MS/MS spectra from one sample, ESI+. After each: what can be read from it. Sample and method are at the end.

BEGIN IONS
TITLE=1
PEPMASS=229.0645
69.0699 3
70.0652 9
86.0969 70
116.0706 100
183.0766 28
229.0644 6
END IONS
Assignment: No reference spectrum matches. Candidate ion formulas, none certain: C9H13N2O3S+, score 0.77. The first would be C9H12N2O3S as [M+H]+. Fragments with one fitting formula: 116.0706 C5H10NO2+, 86.0969 C5H12N+, 70.0652 C4H8N+. The spectrum may be mixed. Observed at 4.4 min. Energy setting: 30.

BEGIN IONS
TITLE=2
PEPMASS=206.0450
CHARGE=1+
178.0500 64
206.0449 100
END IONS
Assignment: [M+H]+ of C10H7NO4; a weak lead is xanthurenic acid, O=C(O)c1cc(O)c2cccc(O)c2n1 or something close to it. Estimated probability 0.50. Observed at 4.4 min. Energy setting: 30.
Possible structures for C10H7NO4 [M+H]+ (probability): xanthurenic acid, O=C(O)c1cc(O)c2cccc(O)c2n1 0.17; 6-hydroxykynurenic acid, O=C(O)c1cc(=O)c2cc(O)ccc2[nH]1 0.05; other 0.78

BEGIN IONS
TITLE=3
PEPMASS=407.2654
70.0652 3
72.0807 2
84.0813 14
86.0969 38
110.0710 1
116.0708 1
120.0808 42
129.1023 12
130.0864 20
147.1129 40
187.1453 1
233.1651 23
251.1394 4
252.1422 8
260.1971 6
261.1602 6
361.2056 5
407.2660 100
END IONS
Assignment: [M+H]+ of C21H34N4O4; a weak lead is phenylalanylleucyllysine, CC(C)CC(NC(=O)C(N)Cc1ccccc1)C(=O)NC(CCCCN)C(=O)O or something close to it. Estimated probability 0.65. Observed at 4.3 min. Energy setting: 30.
Possible structures for C21H34N4O4 [M+H]+ (probability): phenylalanylleucyllysine, CC(C)CC(NC(=O)C(N)Cc1ccccc1)C(=O)NC(CCCCN)C(=O)O 0.65; FIK, CCC(C)C(NC(=O)C(N)Cc1ccccc1)C(=O)NC(CCCCN)C(=O)O 0.04; other 0.31

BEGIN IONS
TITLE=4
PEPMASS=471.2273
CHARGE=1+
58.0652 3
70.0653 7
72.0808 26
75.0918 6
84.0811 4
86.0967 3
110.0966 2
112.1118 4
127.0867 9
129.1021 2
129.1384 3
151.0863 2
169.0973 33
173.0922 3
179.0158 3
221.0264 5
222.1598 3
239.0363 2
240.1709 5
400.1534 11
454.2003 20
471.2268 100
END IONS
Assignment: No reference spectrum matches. Candidate ion formulas, none certain: C21H35N4O6S+, score 0.50; C29H31N2O4+, score 0.48. Precursor loses NH3 to 454.2003. Fragments with one fitting formula: 169.0973 C8H13N2O2+, 127.0867 C6H11N2O+, 112.1118 C7H14N+, 86.0967 C5H12N+, 84.0811 C5H10N+, 75.0918 C3H11N2+, 72.0808 C4H10N+, 70.0653 C4H8N+. Observed at 4.4 min. Energy setting: 30.

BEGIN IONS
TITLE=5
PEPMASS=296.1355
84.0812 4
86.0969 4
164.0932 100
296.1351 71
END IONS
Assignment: Tentatively N6,N6-Dimethyladenosine, CN(C)c1ncnc2c1ncn2C1OC(CO)C(O)C1O (C12H17N5O4, [M+H]+). Likely class: Purine nucleosides. Estimated probability 0.57. Observed at 4.3 min. Energy setting: 30.
Possible structures for C12H17N5O4 [M+H]+ (probability): N6,N6-Dimethyladenosine, CN(C)c1ncnc2c1ncn2C1OC(CO)C(O)C1O 0.57; other 0.43

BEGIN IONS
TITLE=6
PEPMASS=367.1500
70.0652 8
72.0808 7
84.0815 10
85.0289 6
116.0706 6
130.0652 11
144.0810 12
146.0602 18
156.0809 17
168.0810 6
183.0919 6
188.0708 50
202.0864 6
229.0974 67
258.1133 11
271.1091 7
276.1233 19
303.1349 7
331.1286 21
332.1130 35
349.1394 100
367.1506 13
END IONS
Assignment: [M+H]+ of C17H22N2O7; probably 1-beta-D-Glucopyranosyl-L-tryptophan, NC(Cc1cn(C2OC(CO)C(O)C(O)C2O)c2ccccc12)C(=O)O or a near isomer. Estimated probability 0.84. Observed at 4.3 min. Energy setting: 30.
Possible structures for C17H22N2O7 [M+H]+ (probability): Tryptophan 2-C-mannoside, NC(Cc1c(C2OC(CO)C(O)C(O)C2O)[nH]c2ccccc12)C(=O)O 0.30; 1-beta-D-Glucopyranosyl-L-tryptophan, NC(Cc1cn(C2OC(CO)C(O)C(O)C2O)c2ccccc12)C(=O)O 0.22; O=C(O)C1Cc2c([nH]c3ccccc23)C(C(O)C(O)C(O)C(O)CO)N1 0.03; other 0.45

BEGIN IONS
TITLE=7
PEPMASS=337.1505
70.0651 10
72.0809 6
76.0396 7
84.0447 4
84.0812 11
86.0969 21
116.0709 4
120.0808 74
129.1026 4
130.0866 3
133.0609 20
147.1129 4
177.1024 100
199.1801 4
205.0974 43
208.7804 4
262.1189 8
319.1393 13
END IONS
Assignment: [M+H]+ of C15H20N4O5; a weak lead is NCC(=O)NC(Cc1ccccc1)C(=O)NCC(=O)NCC(=O)O or something close to it. Estimated probability 0.51. Observed at 4.3 min. Energy setting: 30.
Possible structures for C15H20N4O5 [M+H]+ (probability): NCC(=O)NC(Cc1ccccc1)C(=O)NCC(=O)NCC(=O)O 0.51; other 0.49

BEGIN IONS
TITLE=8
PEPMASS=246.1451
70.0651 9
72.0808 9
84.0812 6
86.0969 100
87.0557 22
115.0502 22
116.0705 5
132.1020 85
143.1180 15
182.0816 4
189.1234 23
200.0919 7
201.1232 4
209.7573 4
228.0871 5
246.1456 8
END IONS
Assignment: Peaks explained: 132.1020 C6H14NO2+, 86.0969 C5H12N+. [M+H]+ of C10H19N3O4; a weak lead is Gly-Gly-Leu, CC(C)CC(NC(=O)CNC(=O)CN)C(=O)O or something close to it. Estimated probability 0.60. Observed at 4.3 min. Energy setting: 30.
Possible structures for C10H19N3O4 [M+H]+ (probability): Gly-Gly-Leu, CC(C)CC(NC(=O)CNC(=O)CN)C(=O)O 0.60; Gly-Gly-Ile, CCC(C)C(NC(=O)CNC(=O)CN)C(=O)O 0.04; other 0.36

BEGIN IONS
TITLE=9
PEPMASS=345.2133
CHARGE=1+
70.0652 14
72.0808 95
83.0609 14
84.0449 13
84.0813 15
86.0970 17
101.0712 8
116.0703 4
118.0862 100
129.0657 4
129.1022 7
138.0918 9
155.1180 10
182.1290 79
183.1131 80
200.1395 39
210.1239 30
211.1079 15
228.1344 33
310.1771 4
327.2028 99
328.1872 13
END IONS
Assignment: [M+H]+ of C15H28N4O5; a weak lead is Gln-Val-Val, CC(C)C(NC(=O)C(NC(=O)C(N)CCC(N)=O)C(C)C)C(=O)O or something close to it. Estimated probability 0.51. Observed at 4.4 min. Energy setting: 30.
Possible structures for C15H28N4O5 [M+H]+ (probability): Gln-Val-Val, CC(C)C(NC(=O)C(NC(=O)C(N)CCC(N)=O)C(C)C)C(=O)O 0.39; other 0.61

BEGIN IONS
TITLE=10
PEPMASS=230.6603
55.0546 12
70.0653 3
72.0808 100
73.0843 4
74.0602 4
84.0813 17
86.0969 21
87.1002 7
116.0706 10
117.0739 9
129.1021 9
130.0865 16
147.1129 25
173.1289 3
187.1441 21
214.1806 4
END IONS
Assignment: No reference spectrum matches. Formula: undetermined. Observed at 4.3 min. Energy setting: 30.

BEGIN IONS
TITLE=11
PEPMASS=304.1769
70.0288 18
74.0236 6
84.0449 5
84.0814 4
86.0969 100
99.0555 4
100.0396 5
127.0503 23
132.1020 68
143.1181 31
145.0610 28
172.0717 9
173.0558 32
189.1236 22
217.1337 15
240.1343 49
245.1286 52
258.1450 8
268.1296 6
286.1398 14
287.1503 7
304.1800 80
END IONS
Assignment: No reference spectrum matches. Candidate ion formulas, none certain: C15H22N5O2+, score 0.10. Fragments with one fitting formula: 143.1181 C7H15N2O+, 132.1020 C6H14NO2+, 127.0503 C5H7N2O2+, 100.0396 C4H6NO2+, 86.0969 C5H12N+, 84.0449 C4H6NO+, 74.0236 C2H4NO2+, 70.0288 C3H4NO+. The spectrum may be mixed. Observed at 4.4 min. Energy setting: 30.

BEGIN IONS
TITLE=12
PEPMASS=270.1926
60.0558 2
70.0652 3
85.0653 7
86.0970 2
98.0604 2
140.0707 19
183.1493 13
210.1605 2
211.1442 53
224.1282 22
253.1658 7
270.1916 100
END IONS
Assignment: [M+H]+ of C12H23N5O2; a weak lead is cyclo(L-Leu-Arg), CC(C)CC1NC(=O)C(CCCNC(=N)N)NC1=O or something close to it. Likely class: Carboxylic acids and derivatives. Estimated probability 0.52. The spectrum may be mixed. Observed at 4.3 min. Energy setting: 30.
Possible structures for C12H23N5O2 [M+H]+ (probability): cyclo(L-Leu-Arg), CC(C)CC1NC(=O)C(CCCNC(=N)N)NC1=O 0.41; CCC(C)C1NC(=O)C(CCCNC(=N)N)NC1=O (in silico) 0.05; other 0.54

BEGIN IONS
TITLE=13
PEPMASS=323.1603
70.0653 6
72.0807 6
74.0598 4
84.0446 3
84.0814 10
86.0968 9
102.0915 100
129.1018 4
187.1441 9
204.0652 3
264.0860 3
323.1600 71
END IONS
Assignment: Main product ions: 187.1441 C9H19N2O2+, 102.0915 C5H12NO+, 86.0968 C5H12N+, 84.0814 C5H10N+. Tentative composition C16H23N2O5+. Estimated probability 0.90. Observed at 4.3 min. Energy setting: 30.

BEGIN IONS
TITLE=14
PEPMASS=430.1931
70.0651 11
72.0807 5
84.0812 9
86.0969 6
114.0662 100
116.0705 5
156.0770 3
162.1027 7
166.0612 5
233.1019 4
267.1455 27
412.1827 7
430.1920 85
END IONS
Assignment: Tentative composition C17H28N5O8+. The call may need more than this one scan. Estimated probability 0.75. Observed at 4.3 min. Energy setting: 30.

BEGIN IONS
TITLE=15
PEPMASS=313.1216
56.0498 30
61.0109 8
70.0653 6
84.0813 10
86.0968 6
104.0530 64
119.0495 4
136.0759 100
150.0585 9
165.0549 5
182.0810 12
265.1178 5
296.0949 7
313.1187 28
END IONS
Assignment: Assigned ions: 182.0810 C9H12NO3+, 150.0585 C5H12NO2S+, 136.0759 C8H10NO+, 104.0530 C4H10NS+, 84.0813 C5H10N+, 56.0498 C3H6N+. [M+H]+ of C14H20N2O4S; probably Methionyl-tyrosine, CSCCC(N)C(=O)NC(Cc1ccc(O)cc1)C(=O)O or a near isomer. Estimated probability 0.75. Observed at 4.3 min. Energy setting: 30.
Possible structures for C14H20N2O4S [M+H]+ (probability): Methionyl-tyrosine, CSCCC(N)C(=O)NC(Cc1ccc(O)cc1)C(=O)O 0.75; Tyr-Met, CSCCC(NC(=O)C(N)Cc1ccc(O)cc1)C(=O)O 0.03; other 0.22

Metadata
MS platform: Thermo Q Exactive Orbitrap
This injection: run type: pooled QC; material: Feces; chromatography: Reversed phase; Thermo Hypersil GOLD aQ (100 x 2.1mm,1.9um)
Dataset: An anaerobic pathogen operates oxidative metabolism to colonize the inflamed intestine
